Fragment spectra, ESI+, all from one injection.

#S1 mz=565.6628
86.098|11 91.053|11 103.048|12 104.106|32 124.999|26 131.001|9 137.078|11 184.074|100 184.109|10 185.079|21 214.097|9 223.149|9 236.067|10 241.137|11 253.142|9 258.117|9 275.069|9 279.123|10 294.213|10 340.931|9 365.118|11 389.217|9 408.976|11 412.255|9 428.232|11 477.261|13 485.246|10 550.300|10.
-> Fragments with one fitting formula: 104.106 C5H14NO+, 86.098 C5H12N+. Formula: undetermined. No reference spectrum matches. Eluted at 253 s.

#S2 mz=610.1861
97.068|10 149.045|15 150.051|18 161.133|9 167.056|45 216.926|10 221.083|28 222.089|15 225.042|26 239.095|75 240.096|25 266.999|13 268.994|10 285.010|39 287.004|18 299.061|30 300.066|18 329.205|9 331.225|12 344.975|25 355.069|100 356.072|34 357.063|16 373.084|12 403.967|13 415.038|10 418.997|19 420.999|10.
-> Likely siloxane background ion. (p = 0.95). Eluted at 646 s.

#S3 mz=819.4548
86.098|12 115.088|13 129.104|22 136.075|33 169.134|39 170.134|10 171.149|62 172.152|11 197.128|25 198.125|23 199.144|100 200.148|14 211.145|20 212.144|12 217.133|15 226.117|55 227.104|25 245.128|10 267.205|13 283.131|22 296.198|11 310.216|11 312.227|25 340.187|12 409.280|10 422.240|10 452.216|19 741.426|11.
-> Fragments with one fitting formula: 115.088 C5H11N2O+. Formula: undetermined. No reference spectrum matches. Eluted at 229 s.

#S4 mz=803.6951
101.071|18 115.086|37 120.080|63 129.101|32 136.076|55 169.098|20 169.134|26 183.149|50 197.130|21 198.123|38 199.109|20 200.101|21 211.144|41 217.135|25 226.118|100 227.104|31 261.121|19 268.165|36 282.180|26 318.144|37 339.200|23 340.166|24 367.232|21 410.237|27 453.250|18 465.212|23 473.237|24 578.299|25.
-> Fragments with one fitting formula: 115.086 C5H11N2O+, 101.071 C4H9N2O+. Formula: undetermined. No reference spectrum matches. Eluted at 281 s.

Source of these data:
Species: Homo sapiens
Instrument: maXis
Run details: material: breast milk; method: RPLC positive mode, maXis impact HD
Data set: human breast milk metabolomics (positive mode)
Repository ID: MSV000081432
